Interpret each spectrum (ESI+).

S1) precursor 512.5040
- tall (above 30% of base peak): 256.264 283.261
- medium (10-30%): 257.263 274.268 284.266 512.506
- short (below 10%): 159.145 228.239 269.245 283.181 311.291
The ion is C32H66NO3+. This scan alone may not settle the call. Estimated probability 0.96. Eluted at 451 s.
Fragment ions: 512.506 precursor; 283.261 C18H35O2+; 269.245 C17H33O2+; 256.264 C16H34NO+

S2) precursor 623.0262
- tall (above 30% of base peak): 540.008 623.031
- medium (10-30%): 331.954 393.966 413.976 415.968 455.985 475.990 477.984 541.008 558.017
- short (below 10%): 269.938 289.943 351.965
Reads as inorganic or metal-containing ion. This scan alone may not settle the call. Estimated probability 0.78. Eluted at 463 s.

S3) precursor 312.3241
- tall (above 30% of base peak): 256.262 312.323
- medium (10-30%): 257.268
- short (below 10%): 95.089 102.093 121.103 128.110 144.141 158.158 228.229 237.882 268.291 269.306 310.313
[M+H]+ of C20H41NO; a weak lead is N-ethyloctadecanamide, CCCCCCCCCCCCCCCCCC(=O)NCC or something close to it. Likely class: Fatty Acyls. This scan alone may not settle the call. Estimated probability 0.51. Eluted at 470 s.
Fragment ions: 312.323 precursor; 256.262 C16H34NO+ (C4H8 lost)

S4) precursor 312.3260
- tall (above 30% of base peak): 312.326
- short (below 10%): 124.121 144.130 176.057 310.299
The ion is C20H42NO+. This scan alone may not settle the call. Eluted at 493 s.

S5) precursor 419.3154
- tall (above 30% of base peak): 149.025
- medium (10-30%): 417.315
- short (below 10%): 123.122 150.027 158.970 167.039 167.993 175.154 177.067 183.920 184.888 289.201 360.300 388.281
Tentative composition C26H43O4+. This scan alone may not settle the call. Much of the strong signal is not assigned to this ion. Eluted at 509 s.

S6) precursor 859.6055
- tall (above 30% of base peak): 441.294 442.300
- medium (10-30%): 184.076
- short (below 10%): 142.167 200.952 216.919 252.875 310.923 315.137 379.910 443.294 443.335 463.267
The ion is C52H84NaO8+. This scan alone may not settle the call. Estimated probability 0.97. Eluted at 510 s.
Fragment ions: 441.294 C26H42NaO4+

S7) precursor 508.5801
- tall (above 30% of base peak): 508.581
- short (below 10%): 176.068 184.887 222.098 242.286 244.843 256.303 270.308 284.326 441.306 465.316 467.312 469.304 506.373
Tentative composition C35H74N+. This scan alone may not settle the call. Eluted at 511 s.

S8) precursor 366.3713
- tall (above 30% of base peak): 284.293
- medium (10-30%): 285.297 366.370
Likely N-cyclohexyloctadecanamide, CCCCCCCCCCCCCCCCCC(=O)NC1CCCCC1 or a close isomer (C24H47NO, [M+H]+). Likely class: Fatty Acyls. Estimated probability 0.78. Eluted at 512 s.
Possible structures for C24H47NO [M+H]+ (probability): N-cyclohexyloctadecanamide, CCCCCCCCCCCCCCCCCC(=O)NC1CCCCC1 0.78; not listed 0.22
Fragment ions: 366.370 precursor; 284.293 C18H38NO+ (C6H10 lost)

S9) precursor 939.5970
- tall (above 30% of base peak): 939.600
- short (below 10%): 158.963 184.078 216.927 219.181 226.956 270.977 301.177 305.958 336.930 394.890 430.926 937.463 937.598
Tentative composition C51H88O13P+. This scan alone may not settle the call. Eluted at 516 s.

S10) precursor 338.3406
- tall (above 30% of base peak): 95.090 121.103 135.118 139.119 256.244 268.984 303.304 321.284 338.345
Tentative composition C22H44NO+. This scan alone may not settle the call. Much of the strong signal is not assigned to this ion. Eluted at 516 s.

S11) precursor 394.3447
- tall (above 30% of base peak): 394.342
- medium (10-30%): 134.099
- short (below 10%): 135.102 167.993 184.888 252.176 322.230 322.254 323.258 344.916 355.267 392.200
The ion is C28H44N+. Eluted at 522 s.

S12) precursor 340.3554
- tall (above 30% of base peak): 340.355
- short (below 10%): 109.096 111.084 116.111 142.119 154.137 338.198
The ion is C22H46NO+. This scan alone may not settle the call. Eluted at 527 s.

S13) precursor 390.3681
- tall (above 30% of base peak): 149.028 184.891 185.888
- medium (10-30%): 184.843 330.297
The ion is C24H49NNaO+. This ion alone may not settle the call. Eluted at 534 s.

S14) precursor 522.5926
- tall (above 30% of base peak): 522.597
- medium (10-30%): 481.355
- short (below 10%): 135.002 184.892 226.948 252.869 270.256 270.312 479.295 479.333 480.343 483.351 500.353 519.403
Tentative composition C36H76N+. This scan alone may not settle the call. Eluted at 535 s.

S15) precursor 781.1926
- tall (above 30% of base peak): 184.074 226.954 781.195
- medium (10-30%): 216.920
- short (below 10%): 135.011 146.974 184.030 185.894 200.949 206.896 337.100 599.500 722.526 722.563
Reads as siloxane background ion. This scan alone may not settle the call. Estimated probability 0.93. Eluted at 535 s.

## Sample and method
Source given for the study: animalia
Acquired on: maXis
Preparation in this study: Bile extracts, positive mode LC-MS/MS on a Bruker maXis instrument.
Sample metadata: method: positive mode LC-MS/MS, maXis; material: bile
Project: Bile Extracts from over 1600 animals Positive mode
Keywords: Bile Acids, Animals, Bile Salts
